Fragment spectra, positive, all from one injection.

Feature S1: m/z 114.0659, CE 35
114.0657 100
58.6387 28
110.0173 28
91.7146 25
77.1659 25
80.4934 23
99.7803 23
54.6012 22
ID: Tentative composition C4H8N3O+. A better scan would help confirm this. The spectrum may be mixed. Elutes at 12.1 min.

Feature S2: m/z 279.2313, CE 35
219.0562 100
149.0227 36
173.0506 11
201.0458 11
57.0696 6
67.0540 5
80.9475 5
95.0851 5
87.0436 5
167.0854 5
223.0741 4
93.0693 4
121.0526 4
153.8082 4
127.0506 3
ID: The ion is C18H31O2+. This ion alone may not settle the call. The spectrum may be mixed. Elutes at 12.2 min.

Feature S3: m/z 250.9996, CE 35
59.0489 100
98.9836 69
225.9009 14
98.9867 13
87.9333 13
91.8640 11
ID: Tentative composition C6H14Cl2O4P+. A better scan would help confirm this. (p = 0.72) The spectrum may be mixed. Elutes at 12.1 min.
Peaks:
- 59.0489 C3H7O+
Possible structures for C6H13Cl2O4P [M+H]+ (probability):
- Bis-(1-chloro-2-propyl) phosphate, CC(CCl)OP(=O)(O)OC(C)CCl, p=0.29
- none of these, p=0.71

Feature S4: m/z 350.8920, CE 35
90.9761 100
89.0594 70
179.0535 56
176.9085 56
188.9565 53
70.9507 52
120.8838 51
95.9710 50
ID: Likely inorganic or metal-containing ion. (p = 0.65). Elutes at 12.1 min.

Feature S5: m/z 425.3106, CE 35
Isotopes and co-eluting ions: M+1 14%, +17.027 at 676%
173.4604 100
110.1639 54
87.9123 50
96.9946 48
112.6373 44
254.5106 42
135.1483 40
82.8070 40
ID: Tentative composition C21H45O8+. A better scan would help confirm this. Much of the strong signal is not assigned to this ion. Elutes at 12.2 min.

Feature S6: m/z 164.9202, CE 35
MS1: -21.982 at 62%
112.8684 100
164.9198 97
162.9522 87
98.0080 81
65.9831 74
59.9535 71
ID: Likely inorganic or metal-containing ion. (p = 0.65). Elutes at 12.2 min.

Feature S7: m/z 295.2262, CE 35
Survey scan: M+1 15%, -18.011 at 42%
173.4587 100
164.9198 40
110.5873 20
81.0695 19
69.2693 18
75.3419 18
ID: Tentative composition C18H31O3+. A better scan would help confirm this. Much of the strong signal is not assigned to this ion. Elutes at 12.1 min.

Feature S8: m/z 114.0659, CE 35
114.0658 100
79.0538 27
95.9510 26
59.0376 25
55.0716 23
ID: The ion is C4H8N3O+. A better scan would help confirm this. Elutes at 12.3 min.

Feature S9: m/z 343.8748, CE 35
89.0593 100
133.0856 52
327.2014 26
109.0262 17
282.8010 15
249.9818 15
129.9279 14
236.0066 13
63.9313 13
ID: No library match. No formula scored well. The spectrum may be mixed. Elutes at 12.2 min.

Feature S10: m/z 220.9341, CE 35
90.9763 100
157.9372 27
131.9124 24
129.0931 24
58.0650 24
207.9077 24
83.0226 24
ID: Likely inorganic or metal-containing ion. (p = 0.65). Elutes at 12.1 min.

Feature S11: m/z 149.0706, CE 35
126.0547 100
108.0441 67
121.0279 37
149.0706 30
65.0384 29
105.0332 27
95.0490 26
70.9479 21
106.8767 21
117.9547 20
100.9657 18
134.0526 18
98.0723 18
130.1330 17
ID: The ion is C8H9N2O+. A better scan would help confirm this. Much of the strong signal is not assigned to this ion. The spectrum may be mixed. Elutes at 12.2 min.

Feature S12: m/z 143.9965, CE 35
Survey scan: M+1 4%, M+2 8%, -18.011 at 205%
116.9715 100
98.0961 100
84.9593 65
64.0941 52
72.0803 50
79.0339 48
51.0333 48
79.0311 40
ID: Likely inorganic or metal-containing ion. A better scan would help confirm this. (p = 0.78). Elutes at 12.2 min.

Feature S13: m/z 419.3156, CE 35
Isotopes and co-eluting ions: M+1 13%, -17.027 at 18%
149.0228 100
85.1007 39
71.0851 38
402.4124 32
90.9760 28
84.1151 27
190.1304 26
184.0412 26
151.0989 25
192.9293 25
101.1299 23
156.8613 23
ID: Tentative composition C26H43O4+. Much of the strong signal is not assigned to this ion. Elutes at 12.2 min.

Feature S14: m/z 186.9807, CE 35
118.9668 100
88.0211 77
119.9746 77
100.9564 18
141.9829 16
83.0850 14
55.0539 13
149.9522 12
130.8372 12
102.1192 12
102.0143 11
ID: Likely inorganic or metal-containing ion. (p = 0.80) The spectrum may be mixed. Elutes at 12.2 min.

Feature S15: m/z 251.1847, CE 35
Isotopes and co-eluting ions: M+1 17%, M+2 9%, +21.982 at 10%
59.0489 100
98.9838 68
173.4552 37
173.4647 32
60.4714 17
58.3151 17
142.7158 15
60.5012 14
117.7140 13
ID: The ion is C12H27O5+. A better scan would help confirm this. Much of the strong signal is not assigned to this ion. Elutes at 12.1 min.

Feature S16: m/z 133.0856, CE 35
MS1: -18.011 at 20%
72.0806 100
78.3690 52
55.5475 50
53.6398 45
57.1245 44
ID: The ion is C6H13O3+. A better scan would help confirm this. Much of the strong signal is not assigned to this ion. Elutes at 12.2 min.

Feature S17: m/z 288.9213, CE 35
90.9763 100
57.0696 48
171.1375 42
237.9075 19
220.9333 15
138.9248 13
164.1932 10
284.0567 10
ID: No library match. No formula scored well. Elutes at 12.1 min.

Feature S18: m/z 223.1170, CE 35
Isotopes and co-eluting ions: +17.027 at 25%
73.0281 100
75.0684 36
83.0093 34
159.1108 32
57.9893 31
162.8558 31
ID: Tentative composition C9H19O6+. Much of the strong signal is not assigned to this ion. Elutes at 12.1 min.

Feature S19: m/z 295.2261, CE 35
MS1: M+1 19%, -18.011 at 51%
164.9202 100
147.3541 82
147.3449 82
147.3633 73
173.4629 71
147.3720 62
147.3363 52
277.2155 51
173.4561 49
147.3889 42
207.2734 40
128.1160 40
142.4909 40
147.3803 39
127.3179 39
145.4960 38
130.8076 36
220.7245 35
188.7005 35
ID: Tentative composition C18H31O3+. Much of the strong signal is not assigned to this ion. Elutes at 12.3 min.

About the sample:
Organism: Homo sapiens
MS platform: Obitrap ID-X Tribrid
Time: 872 days post-mortem
Method: HILIC, positive ESI, metabolomics
Material: tibial bone
Decomposition stage: Skeletonised
Clinical group: deceased body donor
Dataset: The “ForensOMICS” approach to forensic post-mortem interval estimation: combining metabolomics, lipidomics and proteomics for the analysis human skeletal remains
